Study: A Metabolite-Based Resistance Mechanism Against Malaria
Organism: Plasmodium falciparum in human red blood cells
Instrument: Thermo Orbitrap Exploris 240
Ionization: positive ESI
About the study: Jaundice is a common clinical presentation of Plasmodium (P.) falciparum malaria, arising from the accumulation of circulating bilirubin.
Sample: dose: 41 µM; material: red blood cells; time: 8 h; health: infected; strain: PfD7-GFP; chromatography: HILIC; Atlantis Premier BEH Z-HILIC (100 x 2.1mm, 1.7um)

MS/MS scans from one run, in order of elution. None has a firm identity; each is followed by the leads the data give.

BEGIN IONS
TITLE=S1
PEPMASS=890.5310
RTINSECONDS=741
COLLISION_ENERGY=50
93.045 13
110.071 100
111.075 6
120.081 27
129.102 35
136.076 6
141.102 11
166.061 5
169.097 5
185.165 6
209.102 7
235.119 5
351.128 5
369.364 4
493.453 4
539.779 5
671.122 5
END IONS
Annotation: By mass alone: 141.102 C7H13N2O+, 136.076 C8H10NO+, 129.102 C6H13N2O+, 120.081 C8H10N+, 110.071 C5H8N3+, 93.045 C5H5N2+. The spectrum may be mixed.

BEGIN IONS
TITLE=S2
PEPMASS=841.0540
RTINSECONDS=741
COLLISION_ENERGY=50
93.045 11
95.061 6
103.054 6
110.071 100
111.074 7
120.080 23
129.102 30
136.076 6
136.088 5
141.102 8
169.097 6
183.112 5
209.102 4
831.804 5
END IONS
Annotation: By mass alone: 169.097 C8H13N2O2+, 141.102 C7H13N2O+, 136.076 C8H10NO+, 129.102 C6H13N2O+, 120.080 C8H10N+, 110.071 C5H8N3+, 103.054 C8H7+, 95.061 C5H7N2+, 93.045 C5H5N2+. The spectrum may be mixed.

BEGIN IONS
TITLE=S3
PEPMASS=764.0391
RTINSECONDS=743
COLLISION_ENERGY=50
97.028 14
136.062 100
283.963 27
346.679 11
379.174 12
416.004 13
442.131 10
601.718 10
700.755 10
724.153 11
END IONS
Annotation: By mass alone: 136.062 C5H6N5+, 97.028 C5H5O2+.

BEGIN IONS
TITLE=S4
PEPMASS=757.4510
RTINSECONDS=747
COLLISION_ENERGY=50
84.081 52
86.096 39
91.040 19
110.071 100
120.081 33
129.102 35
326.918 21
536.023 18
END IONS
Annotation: By mass alone: 129.102 C6H13N2O+, 120.081 C8H10N+, 86.096 C5H12N+, 84.081 C5H10N+. The spectrum may be mixed.

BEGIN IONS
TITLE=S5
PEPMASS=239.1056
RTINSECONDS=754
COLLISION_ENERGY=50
51.379 28
54.435 23
72.747 24
89.060 100 C4H9O2+ (C4H10N2O2S lost)
131.118 31 C6H15N2O+ (C2H4O3S lost)
131.612 25
204.554 28
239.106 55 C8H19N2O4S+ (precursor)
END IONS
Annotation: Ion formula probably C8H19N2O4S+. Estimated probability 0.59. The spectrum may be mixed.

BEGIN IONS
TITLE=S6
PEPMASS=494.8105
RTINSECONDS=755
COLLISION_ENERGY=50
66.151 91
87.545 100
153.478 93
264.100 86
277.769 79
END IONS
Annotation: Reads as inorganic or metal-containing ion. A better scan would help confirm this. Estimated probability 0.78.

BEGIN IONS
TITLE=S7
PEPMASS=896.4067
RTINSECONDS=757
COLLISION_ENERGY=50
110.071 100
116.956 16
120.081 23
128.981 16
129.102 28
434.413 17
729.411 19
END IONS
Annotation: By mass alone: 129.102 C6H13N2O+, 120.081 C8H10N+, 110.071 C5H8N3+. The spectrum may be mixed.

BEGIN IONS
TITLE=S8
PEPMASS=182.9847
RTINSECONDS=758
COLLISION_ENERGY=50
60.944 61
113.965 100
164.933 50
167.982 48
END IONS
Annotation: Reads as inorganic or metal-containing ion. Estimated probability 0.65.

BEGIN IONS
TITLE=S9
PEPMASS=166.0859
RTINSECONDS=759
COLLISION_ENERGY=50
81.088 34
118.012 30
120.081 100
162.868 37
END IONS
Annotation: Ion C9H12NO2+, likely [M+H]+ of C9H11NO2; structure open. Some main peaks are unassigned, so the spectrum may be mixed.

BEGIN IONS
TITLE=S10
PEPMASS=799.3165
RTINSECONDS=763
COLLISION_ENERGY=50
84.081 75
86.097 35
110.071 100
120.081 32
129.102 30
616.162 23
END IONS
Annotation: By mass alone: 129.102 C6H13N2O+, 120.081 C8H10N+, 110.071 C5H8N3+, 86.097 C5H12N+, 84.081 C5H10N+. The spectrum may be mixed.

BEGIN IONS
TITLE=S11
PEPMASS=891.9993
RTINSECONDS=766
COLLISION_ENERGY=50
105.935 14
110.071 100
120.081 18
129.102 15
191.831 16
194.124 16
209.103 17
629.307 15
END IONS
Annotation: By mass alone: 129.102 C6H13N2O+, 120.081 C8H10N+, 110.071 C5H8N3+. The spectrum may be mixed.

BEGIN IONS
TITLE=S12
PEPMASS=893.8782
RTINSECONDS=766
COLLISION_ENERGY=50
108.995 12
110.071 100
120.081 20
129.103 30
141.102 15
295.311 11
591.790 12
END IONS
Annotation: By mass alone: 141.102 C7H13N2O+, 120.081 C8H10N+, 110.071 C5H8N3+. The spectrum may be mixed.

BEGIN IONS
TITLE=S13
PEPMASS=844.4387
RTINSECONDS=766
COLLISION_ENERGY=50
110.071 100 C5H8N3+
117.063 20
120.125 16
129.103 22 C6H13N2O+
745.957 19
END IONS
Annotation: Ion formula probably C37H58N13O10+. A better scan would help confirm this. Estimated probability 0.70. The spectrum may be mixed.

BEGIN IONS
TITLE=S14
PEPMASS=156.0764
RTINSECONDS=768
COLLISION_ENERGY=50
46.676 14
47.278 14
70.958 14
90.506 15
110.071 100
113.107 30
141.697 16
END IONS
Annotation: Ion C6H10N3O2+, likely [M+H]+ of C6H9N3O2; structure open. Some main peaks are unassigned, so the spectrum may be mixed.

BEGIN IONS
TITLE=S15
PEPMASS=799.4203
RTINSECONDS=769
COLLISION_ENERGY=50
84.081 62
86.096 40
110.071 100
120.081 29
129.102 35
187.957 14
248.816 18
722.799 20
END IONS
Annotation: By mass alone: 129.102 C6H13N2O+, 120.081 C8H10N+, 110.071 C5H8N3+, 86.096 C5H12N+, 84.081 C5H10N+. The spectrum may be mixed.

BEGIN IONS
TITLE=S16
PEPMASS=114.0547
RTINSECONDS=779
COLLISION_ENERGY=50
41.038 5 C3H5+ (C2H3NO2 lost)
43.018 12 C2H3O+ (C3H5NO lost)
44.049 100 C2H6N+ (C3H2O2 lost)
58.065 8 C3H8N+ (C2O2 lost)
61.920 5
72.081 20
86.060 16 C4H8NO+ (CO lost)
86.071 9
114.055 70 C5H8NO2+ (precursor)
END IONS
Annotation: Ion formula C5H8NO2+; adduct and structure open. Estimated probability 1.00. The spectrum may be mixed.
Candidates, with the chance of each: N-acetylalanine, CC(=O)NC(C)C(=O)O as [M+H-H2O]+ (0.27); 1-methylpyrrole-2,4-diol, Cn1cc(O)cc1O as [M+H]+ (0.04); not listed (0.69)

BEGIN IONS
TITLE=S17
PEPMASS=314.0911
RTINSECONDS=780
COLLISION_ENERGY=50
56.379 14
63.397 11
63.567 13
77.737 13
97.029 48 C5H5O2+
103.919 13
136.062 100 C5H6N5+ (C6H10O4S lost)
149.568 13
228.421 13
END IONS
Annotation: Ion C11H16N5O4S+, likely [M+H]+ of C11H15N5O4S; structure open. Estimated probability 0.72.
Candidates for C11H15N5O4S [M+H]+, with the chance of each: 5'-Deoxy-5'-(methylsulfinyl)adenosine, C[S+]([O-])CC1OC(n2cnc3c(N)ncnc32)C(O)C1O (0.30); not listed (0.70)

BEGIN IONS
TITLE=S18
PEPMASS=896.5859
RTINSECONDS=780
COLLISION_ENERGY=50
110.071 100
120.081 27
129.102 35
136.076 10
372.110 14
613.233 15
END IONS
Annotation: By mass alone: 129.102 C6H13N2O+, 110.071 C5H8N3+. The spectrum may be mixed.

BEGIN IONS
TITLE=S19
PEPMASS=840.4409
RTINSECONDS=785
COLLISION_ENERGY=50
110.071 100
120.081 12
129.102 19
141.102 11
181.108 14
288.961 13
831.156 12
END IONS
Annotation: By mass alone: 141.102 C7H13N2O+, 129.102 C6H13N2O+, 120.081 C8H10N+, 110.071 C5H8N3+.
